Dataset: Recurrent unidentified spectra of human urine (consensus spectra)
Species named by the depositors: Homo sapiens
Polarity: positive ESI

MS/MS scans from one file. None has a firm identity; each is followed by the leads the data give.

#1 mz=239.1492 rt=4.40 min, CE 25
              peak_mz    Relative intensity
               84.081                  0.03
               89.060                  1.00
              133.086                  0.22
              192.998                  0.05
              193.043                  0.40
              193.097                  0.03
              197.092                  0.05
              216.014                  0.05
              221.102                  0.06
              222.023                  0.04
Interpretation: Tentatively pentaethylene glycol, OCCOCCOCCOCCOCCO or a related isomer (C10H22O6, [M+H]+). Class: Organooxygen compounds.
Possible structures for C10H22O6 [M+H]+ (probability): pentaethylene glycol, OCCOCCOCCOCCOCCO: 0.43; 2-[2-[1-[2-(2-hydroxyethoxy)ethoxy]ethoxy]ethoxy]ethanol, CC(OCCOCCO)OCCOCCO: 0.04; not listed: 0.53
Peaks: m/z 133.086 C6H13O3+; m/z 89.060 C4H9O2+

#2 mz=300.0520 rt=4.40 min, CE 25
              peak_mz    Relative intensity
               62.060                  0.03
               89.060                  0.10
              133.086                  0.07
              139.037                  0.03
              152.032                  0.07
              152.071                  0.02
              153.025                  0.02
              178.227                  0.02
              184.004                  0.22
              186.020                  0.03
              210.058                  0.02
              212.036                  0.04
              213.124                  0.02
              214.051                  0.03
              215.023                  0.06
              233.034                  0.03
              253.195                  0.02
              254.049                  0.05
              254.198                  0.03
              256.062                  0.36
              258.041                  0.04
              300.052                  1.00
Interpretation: Mass differences fit C2H2O to 258.041, CO2 to 256.062. Small ions: 152.071 C8H10NO2+, 89.060 C4H9O2+, 62.060 C2H8NO+.

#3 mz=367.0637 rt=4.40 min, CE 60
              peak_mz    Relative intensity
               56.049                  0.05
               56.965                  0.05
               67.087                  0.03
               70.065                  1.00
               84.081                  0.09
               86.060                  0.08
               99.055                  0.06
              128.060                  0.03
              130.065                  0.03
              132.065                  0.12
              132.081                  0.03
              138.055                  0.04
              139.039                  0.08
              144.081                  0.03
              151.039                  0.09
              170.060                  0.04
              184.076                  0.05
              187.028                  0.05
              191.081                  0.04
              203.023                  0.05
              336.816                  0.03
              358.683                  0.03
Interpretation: Small ions: 139.039 C7H7O3+, 132.065 C5H10NO3+, 99.055 C4H7N2O+, 86.060 C4H8NO+, 84.081 C5H10N+, 70.065 C4H8N+, 56.049 C3H6N+.

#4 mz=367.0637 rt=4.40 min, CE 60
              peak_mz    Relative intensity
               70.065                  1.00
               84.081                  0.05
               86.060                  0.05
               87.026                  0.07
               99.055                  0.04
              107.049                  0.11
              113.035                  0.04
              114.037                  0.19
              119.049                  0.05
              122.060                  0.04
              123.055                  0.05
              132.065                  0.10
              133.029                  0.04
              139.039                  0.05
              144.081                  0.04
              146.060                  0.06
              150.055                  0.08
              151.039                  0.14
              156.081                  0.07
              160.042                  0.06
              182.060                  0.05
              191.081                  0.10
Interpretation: Small ions: 156.081 C11H10N+, 150.055 C8H8NO2+, 146.060 C9H8NO+, 139.039 C7H7O3+, 119.049 C8H7O+, 107.049 C7H7O+, 70.065 C4H8N+. Formula candidates: C12H19N2O7S2+, score 0.21.

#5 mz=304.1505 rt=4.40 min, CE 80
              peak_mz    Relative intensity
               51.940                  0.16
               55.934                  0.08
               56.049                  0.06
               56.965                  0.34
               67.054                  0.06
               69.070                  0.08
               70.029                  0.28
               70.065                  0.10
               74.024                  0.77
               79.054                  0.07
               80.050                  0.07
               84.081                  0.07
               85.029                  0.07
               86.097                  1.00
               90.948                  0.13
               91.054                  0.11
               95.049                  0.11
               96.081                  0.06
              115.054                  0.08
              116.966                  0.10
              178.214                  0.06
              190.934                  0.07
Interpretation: Likely formula C12H21N3O6 ([M+H]+, ion C12H22N3O6+). This scan alone may not settle the call.
Possible structures for C12H21N3O6 [M+H]+ (probability): Asp-Leu-Gly, CC(C)CC(NC(=O)C(N)CC(=O)O)C(=O)NCC(=O)O: 0.07; Ile-Asp-Gly, CCC(C)C(N)C(=O)NC(CC(=O)O)C(=O)NCC(=O)O: 0.05; Leu-Gly-Asp, CC(C)CC(N)C(=O)NCC(=O)NC(CC(=O)O)C(=O)O: 0.05; Asp-Ile-Gly, CCC(C)C(NC(=O)C(N)CC(=O)O)C(=O)NCC(=O)O: 0.05; not listed: 0.78
Peaks: m/z 115.054 C9H7+; m/z 96.081 C6H10N+; m/z 95.049 C6H7O+; m/z 91.054 C7H7+; m/z 86.097 C5H12N+; m/z 85.029 C4H5O2+; m/z 84.081 C5H10N+; m/z 80.050 C5H6N+; m/z 79.054 C6H7+; m/z 74.024 C2H4NO2+; m/z 70.065 C4H8N+; m/z 70.029 C3H4NO+; m/z 69.070 C5H9+; m/z 67.054 C5H7+; m/z 56.049 C3H6N+

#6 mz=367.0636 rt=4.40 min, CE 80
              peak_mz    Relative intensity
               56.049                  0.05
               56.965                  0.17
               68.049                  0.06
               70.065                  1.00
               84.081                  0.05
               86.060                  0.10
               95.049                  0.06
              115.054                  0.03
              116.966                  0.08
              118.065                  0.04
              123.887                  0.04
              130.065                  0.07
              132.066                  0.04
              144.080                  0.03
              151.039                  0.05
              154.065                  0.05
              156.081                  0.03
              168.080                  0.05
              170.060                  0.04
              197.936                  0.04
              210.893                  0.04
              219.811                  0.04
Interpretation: Small ions: 95.049 C6H7O+, 86.060 C4H8NO+, 70.065 C4H8N+, 68.049 C4H6N+.

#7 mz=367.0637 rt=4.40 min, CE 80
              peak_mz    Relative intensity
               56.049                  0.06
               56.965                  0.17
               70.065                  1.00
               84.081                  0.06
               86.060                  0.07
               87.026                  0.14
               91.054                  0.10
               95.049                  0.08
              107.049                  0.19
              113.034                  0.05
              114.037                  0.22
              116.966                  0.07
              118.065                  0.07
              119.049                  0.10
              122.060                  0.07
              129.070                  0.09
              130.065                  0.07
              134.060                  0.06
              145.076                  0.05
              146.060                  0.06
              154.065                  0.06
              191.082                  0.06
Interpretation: Small ions: 146.060 C9H8NO+, 134.060 C8H8NO+, 130.065 C9H8N+, 129.070 C10H9+, 122.060 C7H8NO+, 118.065 C8H8N+, 107.049 C7H7O+, 95.049 C6H7O+, 91.054 C7H7+, 86.060 C4H8NO+, 84.081 C5H10N+, 70.065 C4H8N+, 56.049 C3H6N+. Formula candidates: C12H19N2O7S2+, score 0.25.

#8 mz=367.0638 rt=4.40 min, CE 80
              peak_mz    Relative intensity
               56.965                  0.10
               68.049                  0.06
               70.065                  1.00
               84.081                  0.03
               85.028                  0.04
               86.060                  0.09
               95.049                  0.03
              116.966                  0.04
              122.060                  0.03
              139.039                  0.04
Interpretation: Small ions: 86.060 C4H8NO+, 70.065 C4H8N+, 68.049 C4H6N+.

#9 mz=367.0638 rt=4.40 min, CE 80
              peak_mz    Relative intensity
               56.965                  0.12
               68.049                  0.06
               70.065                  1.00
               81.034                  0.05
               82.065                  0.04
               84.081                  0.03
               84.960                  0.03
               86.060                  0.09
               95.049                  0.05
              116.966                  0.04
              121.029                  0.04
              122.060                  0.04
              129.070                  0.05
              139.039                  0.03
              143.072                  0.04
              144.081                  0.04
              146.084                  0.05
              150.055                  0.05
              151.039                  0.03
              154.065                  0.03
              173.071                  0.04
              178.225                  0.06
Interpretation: Small ions: 150.055 C8H8NO2+, 95.049 C6H7O+, 86.060 C4H8NO+, 70.065 C4H8N+, 68.049 C4H6N+.

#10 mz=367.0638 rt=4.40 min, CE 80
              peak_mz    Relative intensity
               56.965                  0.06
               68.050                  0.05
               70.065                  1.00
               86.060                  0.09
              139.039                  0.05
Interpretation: Small ions: 86.060 C4H8NO+, 70.065 C4H8N+.

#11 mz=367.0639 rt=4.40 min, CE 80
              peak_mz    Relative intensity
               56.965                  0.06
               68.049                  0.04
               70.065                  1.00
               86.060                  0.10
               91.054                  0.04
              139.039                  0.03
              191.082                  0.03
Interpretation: Small ions: 86.060 C4H8NO+, 70.065 C4H8N+.

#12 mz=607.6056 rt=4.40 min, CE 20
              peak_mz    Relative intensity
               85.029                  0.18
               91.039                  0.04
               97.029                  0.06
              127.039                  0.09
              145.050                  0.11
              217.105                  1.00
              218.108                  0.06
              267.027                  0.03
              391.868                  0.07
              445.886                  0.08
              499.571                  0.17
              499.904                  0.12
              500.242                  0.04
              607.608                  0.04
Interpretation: Small ions: 145.050 C6H9O4+, 127.039 C6H7O3+, 97.029 C5H5O2+, 85.029 C4H5O2+.

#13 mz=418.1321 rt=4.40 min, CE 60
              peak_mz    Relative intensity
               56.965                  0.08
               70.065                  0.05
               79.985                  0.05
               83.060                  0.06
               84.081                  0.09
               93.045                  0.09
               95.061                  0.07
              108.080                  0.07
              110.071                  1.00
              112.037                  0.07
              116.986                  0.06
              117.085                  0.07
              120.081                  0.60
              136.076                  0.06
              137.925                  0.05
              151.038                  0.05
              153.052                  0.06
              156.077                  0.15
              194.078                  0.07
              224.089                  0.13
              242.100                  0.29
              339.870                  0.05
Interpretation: Composition C15H25NNaO11+; not identified further. This scan alone may not settle the call.
Possible structures for C15H25NO11 [M+Na]+ (probability): GPL-25 terminal disaccharide, COC1C(OC2C(C(=O)O)OC(O)C(O)C2O)OC(C)C(NC(C)=O)C1O: 0.07; CC(=O)NC1C(C)OC(CO)C(O)C1OC1OC(C(=O)O)C(O)C(O)C1O: 0.05; not listed: 0.88
Peaks: m/z 242.100 C9H17NNaO5+; m/z 224.089 C9H15NNaO4+; m/z 194.078 C8H13NNaO3+; m/z 153.052 C6H10NaO3+; m/z 151.038 C8H7O3+; m/z 136.076 C8H10NO+; m/z 120.081 C8H10N+; m/z 112.037 C3H7NNaO2+; m/z 108.080 C7H10N+; m/z 84.081 C5H10N+; m/z 70.065 C4H8N+

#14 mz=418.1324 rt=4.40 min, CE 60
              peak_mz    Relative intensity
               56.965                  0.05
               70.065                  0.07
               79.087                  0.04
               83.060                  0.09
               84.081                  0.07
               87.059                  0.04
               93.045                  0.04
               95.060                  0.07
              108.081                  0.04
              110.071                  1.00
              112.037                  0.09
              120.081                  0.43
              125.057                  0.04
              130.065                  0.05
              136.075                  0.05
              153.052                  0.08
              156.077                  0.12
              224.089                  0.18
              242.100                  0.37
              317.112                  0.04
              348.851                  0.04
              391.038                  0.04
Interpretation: Composition C15H25NNaO11+; not identified further. This scan alone may not settle the call.
Possible structures for C15H25NO11 [M+Na]+ (probability): GPL-25 terminal disaccharide, COC1C(OC2C(C(=O)O)OC(O)C(O)C2O)OC(C)C(NC(C)=O)C1O: 0.07; CC(=O)NC1C(C)OC(CO)C(O)C1OC1OC(C(=O)O)C(O)C(O)C1O: 0.05; not listed: 0.88
Peaks: m/z 242.100 C9H17NNaO5+; m/z 224.089 C9H15NNaO4+; m/z 153.052 C6H10NaO3+; m/z 136.075 C8H10NO+; m/z 130.065 C9H8N+; m/z 125.057 C5H10NaO2+; m/z 120.081 C8H10N+; m/z 112.037 C3H7NNaO2+; m/z 108.081 C7H10N+; m/z 84.081 C5H10N+; m/z 70.065 C4H8N+

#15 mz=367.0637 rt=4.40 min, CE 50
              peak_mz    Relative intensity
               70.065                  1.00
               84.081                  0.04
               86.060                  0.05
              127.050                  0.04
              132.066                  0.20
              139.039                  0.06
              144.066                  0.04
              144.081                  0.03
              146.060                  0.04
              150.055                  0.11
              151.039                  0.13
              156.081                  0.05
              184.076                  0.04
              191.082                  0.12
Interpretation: Small ions: 156.081 C11H10N+, 151.039 C8H7O3+, 132.066 C5H10NO3+, 70.065 C4H8N+. Formula candidates: C12H19N2O7S2+, score 0.22.
